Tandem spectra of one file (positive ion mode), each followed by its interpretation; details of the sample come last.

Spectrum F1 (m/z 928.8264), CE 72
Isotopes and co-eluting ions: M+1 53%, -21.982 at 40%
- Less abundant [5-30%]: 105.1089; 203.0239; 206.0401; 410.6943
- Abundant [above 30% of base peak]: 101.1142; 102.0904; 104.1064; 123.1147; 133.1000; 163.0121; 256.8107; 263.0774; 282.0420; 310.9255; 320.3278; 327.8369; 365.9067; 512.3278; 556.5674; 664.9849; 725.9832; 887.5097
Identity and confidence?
Best ion formula, uncertain: C59H110NO6+. Much of the strong signal is not assigned to this ion. Retention time: 827 s.

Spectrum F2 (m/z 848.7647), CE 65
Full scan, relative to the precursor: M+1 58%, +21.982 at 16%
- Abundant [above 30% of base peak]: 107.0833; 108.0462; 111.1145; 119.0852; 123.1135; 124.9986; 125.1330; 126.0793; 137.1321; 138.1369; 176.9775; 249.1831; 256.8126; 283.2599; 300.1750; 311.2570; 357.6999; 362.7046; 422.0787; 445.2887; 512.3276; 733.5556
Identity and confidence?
Best ion formula, uncertain: C53H102NO6+. Much of the strong signal is not assigned to this ion. Retention time: 832 s.

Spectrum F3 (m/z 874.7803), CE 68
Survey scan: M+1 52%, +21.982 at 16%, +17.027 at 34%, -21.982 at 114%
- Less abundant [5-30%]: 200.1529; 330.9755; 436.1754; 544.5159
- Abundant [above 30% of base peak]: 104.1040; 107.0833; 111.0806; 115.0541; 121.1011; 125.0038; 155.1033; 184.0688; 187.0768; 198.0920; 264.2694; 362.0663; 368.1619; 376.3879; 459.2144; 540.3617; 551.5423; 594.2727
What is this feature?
Best ion formula, uncertain: C55H104NO6+. This scan alone may not settle the call. Much of the strong signal is not assigned to this ion. Retention time: 833 s.

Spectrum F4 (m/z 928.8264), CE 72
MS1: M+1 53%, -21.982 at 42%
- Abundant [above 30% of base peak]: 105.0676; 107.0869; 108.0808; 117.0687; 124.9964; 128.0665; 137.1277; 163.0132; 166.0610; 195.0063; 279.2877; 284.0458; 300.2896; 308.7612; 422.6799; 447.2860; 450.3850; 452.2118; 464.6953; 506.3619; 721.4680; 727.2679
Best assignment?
Best ion formula, uncertain: C59H110NO6+. Retention time: 856 s.

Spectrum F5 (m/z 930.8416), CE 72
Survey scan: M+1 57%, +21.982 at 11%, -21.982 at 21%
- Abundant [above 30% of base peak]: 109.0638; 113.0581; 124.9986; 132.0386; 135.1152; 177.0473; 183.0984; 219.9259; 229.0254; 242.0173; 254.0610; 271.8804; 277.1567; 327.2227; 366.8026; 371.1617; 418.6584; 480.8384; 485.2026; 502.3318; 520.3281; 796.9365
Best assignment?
Best ion formula, uncertain: C59H112NO6+. This scan alone may not settle the call. Much of the strong signal is not assigned to this ion. Retention time: 864 s.

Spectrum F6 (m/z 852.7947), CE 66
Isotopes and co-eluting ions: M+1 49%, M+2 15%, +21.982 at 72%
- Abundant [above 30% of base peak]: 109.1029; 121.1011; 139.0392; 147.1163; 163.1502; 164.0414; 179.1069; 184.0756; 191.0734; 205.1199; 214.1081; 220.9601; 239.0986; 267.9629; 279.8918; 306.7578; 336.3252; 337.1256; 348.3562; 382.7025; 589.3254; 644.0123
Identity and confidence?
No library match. No confident formula. By mass alone: 147.1163 C11H15+, 121.1011 C9H13+. Retention time: 865 s.

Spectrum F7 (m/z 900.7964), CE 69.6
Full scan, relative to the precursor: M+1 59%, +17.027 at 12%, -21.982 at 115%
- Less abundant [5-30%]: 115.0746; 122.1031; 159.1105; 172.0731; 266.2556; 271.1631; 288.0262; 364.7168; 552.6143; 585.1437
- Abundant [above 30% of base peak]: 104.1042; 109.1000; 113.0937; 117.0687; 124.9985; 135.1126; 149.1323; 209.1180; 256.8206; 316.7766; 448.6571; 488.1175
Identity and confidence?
Fragment formulas: 149.1323 C11H17+, 117.0687 C9H9+, 115.0746 C6H11O2+, 109.1000 C8H13+. Ion formula C57H106NO6+; adduct and structure open. Much of the strong signal is not assigned to this ion. Retention time: 872 s.

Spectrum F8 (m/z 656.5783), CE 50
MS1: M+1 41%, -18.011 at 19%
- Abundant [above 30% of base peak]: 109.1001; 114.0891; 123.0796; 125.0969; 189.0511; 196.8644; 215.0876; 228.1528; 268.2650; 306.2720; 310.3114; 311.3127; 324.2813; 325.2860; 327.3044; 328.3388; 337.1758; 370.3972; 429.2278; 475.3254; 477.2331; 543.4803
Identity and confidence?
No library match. No confident formula. By mass alone: 123.0796 C8H11O+, 109.1001 C8H13+. Retention time: 898 s.

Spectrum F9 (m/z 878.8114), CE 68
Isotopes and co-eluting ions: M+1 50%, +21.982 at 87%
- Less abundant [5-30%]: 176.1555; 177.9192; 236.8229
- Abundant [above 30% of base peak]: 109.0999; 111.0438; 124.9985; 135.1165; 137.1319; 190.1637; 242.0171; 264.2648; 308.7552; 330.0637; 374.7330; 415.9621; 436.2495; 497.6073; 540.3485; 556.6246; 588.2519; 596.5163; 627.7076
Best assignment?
Best ion formula, uncertain: C55H108NO6+. This scan alone may not settle the call. Much of the strong signal is not assigned to this ion. Retention time: 906 s.

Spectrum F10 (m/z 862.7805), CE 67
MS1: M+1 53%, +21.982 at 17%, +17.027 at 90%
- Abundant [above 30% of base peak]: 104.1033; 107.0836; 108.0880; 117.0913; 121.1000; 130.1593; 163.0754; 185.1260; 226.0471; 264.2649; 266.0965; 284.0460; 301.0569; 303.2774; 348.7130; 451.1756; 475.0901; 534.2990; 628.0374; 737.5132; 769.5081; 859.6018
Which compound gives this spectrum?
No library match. No confident formula. By mass alone: 121.1000 C9H13+. Retention time: 914 s.

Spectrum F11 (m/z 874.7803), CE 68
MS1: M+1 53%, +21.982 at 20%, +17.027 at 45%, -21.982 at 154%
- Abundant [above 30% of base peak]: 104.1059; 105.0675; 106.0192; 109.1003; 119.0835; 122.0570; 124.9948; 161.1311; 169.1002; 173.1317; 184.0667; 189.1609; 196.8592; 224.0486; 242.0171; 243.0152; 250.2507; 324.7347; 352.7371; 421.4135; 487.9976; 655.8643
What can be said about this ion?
Peaks explained: 169.1002 C13H13+, 161.1311 C12H17+, 109.1003 C8H13+. Best ion formula, uncertain: C55H104NO6+. Much of the strong signal is not assigned to this ion. Retention time: 915 s.

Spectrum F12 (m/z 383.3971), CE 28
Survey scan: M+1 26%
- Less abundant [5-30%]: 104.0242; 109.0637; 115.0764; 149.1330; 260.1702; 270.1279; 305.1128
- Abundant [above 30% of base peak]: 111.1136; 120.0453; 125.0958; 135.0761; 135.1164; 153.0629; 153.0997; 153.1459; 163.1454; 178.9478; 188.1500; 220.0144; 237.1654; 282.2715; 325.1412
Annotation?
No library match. No confident formula. By mass alone: 135.1164 C10H15+, 125.0958 C8H13O+. Retention time: 918 s.

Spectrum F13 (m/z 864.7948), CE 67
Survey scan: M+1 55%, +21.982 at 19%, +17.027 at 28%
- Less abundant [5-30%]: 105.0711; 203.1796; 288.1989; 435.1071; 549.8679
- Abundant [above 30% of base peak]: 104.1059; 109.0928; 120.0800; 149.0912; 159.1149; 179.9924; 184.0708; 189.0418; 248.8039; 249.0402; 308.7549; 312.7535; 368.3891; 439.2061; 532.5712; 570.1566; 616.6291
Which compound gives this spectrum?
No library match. No confident formula. By mass alone: 149.0912 C5H13N2O3+, 120.0800 C8H10N+, 104.1059 C5H14NO+. Commonly read as 120.0800 (phenylalanine immonium), 104.1059 (choline), though other structures fit. Retention time: 930 s.

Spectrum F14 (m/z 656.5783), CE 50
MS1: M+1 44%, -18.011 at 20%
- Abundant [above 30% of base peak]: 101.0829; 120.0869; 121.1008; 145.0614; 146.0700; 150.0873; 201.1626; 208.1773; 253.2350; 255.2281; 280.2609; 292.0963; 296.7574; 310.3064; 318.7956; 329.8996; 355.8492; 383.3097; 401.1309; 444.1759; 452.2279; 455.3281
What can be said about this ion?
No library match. No confident formula. By mass alone: 146.0700 C8H8N3+, 121.1008 C9H13+. Retention time: 930 s.

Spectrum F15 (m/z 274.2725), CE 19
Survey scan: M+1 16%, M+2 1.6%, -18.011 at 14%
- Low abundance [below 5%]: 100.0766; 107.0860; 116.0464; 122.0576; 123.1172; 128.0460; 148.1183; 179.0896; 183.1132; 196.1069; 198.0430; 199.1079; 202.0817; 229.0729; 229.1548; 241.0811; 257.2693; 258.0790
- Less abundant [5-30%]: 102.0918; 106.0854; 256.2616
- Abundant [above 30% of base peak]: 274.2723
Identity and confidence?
Ion formula C16H36NO2+; adduct and structure open. Retention time: 931 s.

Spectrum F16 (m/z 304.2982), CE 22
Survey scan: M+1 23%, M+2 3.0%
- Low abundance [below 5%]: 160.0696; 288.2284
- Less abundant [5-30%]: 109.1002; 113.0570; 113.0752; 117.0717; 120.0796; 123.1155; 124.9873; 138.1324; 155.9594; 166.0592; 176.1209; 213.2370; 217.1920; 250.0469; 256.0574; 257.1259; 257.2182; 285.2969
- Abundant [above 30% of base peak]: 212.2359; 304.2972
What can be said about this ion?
Assigned ions: 212.2359 C14H30N+, 109.1002 C8H13+. Tentatively Benzododecinium, CCCCCCCCCCCC[N+](C)(C)Cc1ccccc1 or a related isomer (C21H38N, [M]+). Likely class: Benzene and substituted derivatives. Retention time: 932 s.
Ranked candidates for C21H38N [M]+: 0.61 Benzododecinium, CCCCCCCCCCCC[N+](C)(C)Cc1ccccc1 | 0.39 not listed

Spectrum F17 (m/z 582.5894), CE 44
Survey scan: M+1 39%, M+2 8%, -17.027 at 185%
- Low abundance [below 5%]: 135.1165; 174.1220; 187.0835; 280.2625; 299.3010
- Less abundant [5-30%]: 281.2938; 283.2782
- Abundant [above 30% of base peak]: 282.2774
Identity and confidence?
Assigned ions: 282.2774 C18H36NO+, 281.2938 C18H37N2+. Best ion formula, uncertain: C36H76N3O2+. Retention time: 935 s.
Ranked candidates for C36H72N2O2 [M+NH4]+: 0.43 N-[2-(hexadecanoylamino)ethyl]octadecanamide, CCCCCCCCCCCCCCCCCC(=O)NCCNC(=O)CCCCCCCCCCCCCCC | 0.57 not listed

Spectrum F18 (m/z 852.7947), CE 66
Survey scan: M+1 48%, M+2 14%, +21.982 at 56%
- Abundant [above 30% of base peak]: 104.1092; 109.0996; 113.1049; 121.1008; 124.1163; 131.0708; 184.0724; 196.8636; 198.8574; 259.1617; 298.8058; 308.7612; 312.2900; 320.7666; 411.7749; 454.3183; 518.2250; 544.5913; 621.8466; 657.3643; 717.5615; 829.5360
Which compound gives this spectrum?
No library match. No confident formula. By mass alone: 121.1008 C9H13+. Retention time: 940 s.

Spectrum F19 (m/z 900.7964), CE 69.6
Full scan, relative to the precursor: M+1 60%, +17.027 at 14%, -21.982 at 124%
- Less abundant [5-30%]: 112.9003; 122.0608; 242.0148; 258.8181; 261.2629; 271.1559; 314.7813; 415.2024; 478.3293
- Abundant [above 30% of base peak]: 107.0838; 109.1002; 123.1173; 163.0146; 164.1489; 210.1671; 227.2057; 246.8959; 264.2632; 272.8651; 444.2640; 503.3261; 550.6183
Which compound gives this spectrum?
Ion formula C57H106NO6+; adduct and structure open. Much of the strong signal is not assigned to this ion. Retention time: 948 s.

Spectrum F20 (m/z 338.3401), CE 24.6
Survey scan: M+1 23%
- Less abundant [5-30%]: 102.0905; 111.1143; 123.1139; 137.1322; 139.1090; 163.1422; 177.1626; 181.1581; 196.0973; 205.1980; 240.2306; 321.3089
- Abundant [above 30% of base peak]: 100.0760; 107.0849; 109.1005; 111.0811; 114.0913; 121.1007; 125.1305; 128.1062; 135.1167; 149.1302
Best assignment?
A weak lead: FA 22:1 amide, C22H43NO, [M+H]+. Retention time: 951 s.

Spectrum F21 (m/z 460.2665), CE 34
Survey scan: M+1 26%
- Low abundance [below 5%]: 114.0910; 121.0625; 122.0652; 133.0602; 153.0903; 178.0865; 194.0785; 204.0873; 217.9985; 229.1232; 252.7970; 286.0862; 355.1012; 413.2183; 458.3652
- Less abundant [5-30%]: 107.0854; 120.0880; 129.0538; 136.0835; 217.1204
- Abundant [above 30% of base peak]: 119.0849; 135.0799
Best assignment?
Peaks explained: 135.0799 C9H11O+, 119.0849 C9H11+. Best ion formula, uncertain: C26H38NO6+. Retention time: 956 s.

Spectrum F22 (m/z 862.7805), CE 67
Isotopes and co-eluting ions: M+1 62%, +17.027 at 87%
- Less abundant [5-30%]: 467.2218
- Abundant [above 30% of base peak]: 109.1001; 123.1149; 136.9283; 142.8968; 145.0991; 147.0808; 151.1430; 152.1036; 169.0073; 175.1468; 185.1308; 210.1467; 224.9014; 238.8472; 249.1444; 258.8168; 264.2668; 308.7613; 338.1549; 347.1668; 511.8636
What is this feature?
Best ion formula, uncertain: C54H104NO6+. This scan alone may not settle the call. Much of the strong signal is not assigned to this ion. Retention time: 964 s.

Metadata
Organism or sample type: Homo sapiens
Instrument: Agilent 6550 QTOF
This injection: material: follicular fluid; clinical group: unexplained infertility; method: RPLC positive mode; fertility status: UI; sample source: Follicular fluid
Dataset: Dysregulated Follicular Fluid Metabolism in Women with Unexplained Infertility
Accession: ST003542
